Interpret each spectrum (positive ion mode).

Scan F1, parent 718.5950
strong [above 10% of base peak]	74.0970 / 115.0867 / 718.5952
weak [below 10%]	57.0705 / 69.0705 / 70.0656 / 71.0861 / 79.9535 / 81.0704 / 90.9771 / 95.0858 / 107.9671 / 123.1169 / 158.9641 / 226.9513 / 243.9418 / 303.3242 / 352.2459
By mass alone: 115.0867 C5H11N2O+, 74.0970 C4H12N+, 69.0705 C5H9+. Formula: undetermined. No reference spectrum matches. Elutes at 13.2 min.

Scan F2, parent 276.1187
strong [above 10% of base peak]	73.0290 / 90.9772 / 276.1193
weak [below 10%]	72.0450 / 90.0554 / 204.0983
By mass alone: 90.0554 C3H8NO2+, 73.0290 C3H5O2+, 72.0450 C3H6NO+. Formula: undetermined. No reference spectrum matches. Elutes at 13.6 min.

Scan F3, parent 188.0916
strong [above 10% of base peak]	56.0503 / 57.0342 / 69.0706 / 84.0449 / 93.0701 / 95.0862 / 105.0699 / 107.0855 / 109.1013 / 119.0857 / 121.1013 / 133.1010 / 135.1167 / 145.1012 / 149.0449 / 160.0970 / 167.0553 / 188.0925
Precursor loses CO to 160.0970, C5H8O4 to 56.0503. Likely formula C8H13NO4 ([M+H]+, ion C8H14NO4+). Much of the strong signal is not assigned to this ion. Elutes at 14.4 min.

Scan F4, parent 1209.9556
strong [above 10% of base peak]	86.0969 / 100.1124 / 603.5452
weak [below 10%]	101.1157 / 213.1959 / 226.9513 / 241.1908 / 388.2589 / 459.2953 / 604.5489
By mass alone: 100.1124 C6H14N+, 86.0969 C5H12N+. Possible markers: 86.0969 (leucine or isoleucine immonium). Formula: undetermined. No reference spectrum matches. Elutes at 12.9 min.

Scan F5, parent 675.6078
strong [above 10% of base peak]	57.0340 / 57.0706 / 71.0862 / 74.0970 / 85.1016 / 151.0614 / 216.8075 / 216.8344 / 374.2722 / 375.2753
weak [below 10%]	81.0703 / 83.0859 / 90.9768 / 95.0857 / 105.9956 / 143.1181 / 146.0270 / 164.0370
By mass alone: 151.0614 C6H7N4O+, 74.0970 C4H12N+, 71.0862 C5H11+. Formula: undetermined. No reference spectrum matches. Elutes at 13.2 min.

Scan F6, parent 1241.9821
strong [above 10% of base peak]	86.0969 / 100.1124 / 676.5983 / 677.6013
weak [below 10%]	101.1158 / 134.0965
By mass alone: 134.0965 C9H12N+, 100.1124 C6H14N+, 86.0969 C5H12N+. Possible markers: 86.0969 (leucine or isoleucine immonium). Formula: undetermined. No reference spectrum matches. Elutes at 12.9 min.

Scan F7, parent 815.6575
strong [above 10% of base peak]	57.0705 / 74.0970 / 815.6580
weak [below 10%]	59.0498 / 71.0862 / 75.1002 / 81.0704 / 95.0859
Ion formula probably C45H92NaO10+. Another ion of the same compound would help confirm this. Elutes at 13.3 min.

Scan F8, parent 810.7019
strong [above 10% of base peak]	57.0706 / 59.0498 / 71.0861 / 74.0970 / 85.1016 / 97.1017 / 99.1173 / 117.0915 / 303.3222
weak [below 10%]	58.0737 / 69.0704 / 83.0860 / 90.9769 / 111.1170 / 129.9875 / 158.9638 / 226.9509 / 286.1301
Ion formula probably C45H96NO10+. Estimated probability 0.81. Elutes at 13.3 min.

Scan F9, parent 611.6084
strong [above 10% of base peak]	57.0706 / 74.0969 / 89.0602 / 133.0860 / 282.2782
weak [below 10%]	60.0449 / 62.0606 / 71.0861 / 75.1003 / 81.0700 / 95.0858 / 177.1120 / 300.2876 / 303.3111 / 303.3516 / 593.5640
By mass alone: 133.0860 C6H13O3+, 89.0602 C4H9O2+, 74.0969 C4H12N+. Possible markers: 133.0860 (polyethylene glycol unit), 89.0602 (polyethylene glycol unit). Formula: undetermined. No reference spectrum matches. Elutes at 13.2 min.

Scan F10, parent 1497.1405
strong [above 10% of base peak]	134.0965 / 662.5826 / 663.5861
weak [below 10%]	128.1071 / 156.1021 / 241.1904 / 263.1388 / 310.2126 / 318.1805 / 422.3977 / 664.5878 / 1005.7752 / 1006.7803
By mass alone: 134.0965 C9H12N+, 128.1071 C7H14NO+. Formula: undetermined. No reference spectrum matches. Elutes at 12.9 min.

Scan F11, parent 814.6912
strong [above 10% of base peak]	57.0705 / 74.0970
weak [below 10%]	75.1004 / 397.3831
Ion formula probably C51H92NO6+. Estimated probability 0.80. Elutes at 13.3 min.

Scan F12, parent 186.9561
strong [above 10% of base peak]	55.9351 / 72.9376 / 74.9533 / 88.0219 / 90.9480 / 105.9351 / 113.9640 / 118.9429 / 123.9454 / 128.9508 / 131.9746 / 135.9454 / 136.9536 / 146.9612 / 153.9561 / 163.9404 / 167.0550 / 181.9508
Likely inorganic or metal-containing ion. Estimated probability 0.80. Elutes at 14.3 min.

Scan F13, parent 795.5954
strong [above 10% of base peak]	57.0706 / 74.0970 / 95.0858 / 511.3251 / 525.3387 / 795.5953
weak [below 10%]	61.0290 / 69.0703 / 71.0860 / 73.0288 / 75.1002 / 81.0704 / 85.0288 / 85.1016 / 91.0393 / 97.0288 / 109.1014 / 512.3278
By mass alone: 109.1014 C8H13+, 95.0858 C7H11+, 74.0970 C4H12N+. Formula: undetermined. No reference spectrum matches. Elutes at 12.9 min.

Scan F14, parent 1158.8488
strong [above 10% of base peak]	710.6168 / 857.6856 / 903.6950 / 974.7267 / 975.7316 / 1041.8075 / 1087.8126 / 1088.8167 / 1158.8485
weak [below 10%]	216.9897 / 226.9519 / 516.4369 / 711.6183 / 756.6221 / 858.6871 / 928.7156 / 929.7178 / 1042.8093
Formula: undetermined. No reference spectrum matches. Elutes at 12.9 min.

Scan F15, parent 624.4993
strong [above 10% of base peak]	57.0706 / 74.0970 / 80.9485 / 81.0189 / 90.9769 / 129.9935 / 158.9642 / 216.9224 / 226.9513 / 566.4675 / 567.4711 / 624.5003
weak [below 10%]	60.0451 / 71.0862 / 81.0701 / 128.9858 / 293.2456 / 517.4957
By mass alone: 81.0701 C6H9+, 74.0970 C4H12N+. Formula: undetermined. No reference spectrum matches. Elutes at 13.2 min.

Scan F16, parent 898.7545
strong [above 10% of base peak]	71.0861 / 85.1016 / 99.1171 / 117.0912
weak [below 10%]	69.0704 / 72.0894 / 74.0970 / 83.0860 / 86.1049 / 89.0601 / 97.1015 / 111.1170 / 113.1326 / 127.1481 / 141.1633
By mass alone: 117.0912 C6H13O2+, 85.1016 C6H13+, 71.0861 C5H11+. Formula: undetermined. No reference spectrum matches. Elutes at 12.8 min.

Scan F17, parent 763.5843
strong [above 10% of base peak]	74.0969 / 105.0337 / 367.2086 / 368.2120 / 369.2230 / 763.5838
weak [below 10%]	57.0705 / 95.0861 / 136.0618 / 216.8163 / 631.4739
Likely formula C47H80O6 ([M+Na]+, ion C47H80NaO6+). Elutes at 13.3 min.

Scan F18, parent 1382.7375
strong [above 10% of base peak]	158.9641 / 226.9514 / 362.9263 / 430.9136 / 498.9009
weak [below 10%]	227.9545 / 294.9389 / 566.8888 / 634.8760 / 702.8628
Reads as salt cluster ion (C20O20F30Na11+). Estimated probability 0.69. Elutes at 13.6 min.

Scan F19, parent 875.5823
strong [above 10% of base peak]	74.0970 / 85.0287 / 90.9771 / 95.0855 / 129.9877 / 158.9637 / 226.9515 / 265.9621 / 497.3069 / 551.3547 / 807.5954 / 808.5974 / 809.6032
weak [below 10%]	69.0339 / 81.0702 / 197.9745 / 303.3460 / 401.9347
By mass alone: 95.0855 C7H11+, 85.0287 C4H5O2+, 74.0970 C4H12N+. Formula: undetermined. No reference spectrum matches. Elutes at 12.8 min.

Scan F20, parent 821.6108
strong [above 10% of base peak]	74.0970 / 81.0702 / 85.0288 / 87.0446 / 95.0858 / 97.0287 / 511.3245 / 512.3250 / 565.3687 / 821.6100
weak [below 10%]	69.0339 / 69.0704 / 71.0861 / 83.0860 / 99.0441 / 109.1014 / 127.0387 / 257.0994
By mass alone: 97.0287 C5H5O2+, 87.0446 C4H7O2+, 74.0970 C4H12N+. Formula: undetermined. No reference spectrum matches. Elutes at 13.5 min.

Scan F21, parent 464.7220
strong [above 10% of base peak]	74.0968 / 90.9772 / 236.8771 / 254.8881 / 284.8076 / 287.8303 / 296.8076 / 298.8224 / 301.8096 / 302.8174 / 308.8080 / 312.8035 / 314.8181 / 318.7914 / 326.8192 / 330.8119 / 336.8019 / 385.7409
Likely inorganic or metal-containing ion. Estimated probability 0.80. Elutes at 13.7 min.

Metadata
Instrument: Q Exactive HF
Study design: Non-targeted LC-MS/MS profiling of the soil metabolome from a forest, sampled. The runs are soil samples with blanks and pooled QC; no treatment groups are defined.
Run type: blank
Project: Tuebingen Forest Soil Meta-Metabolome
Tags: Soil, Meta-Metabolome
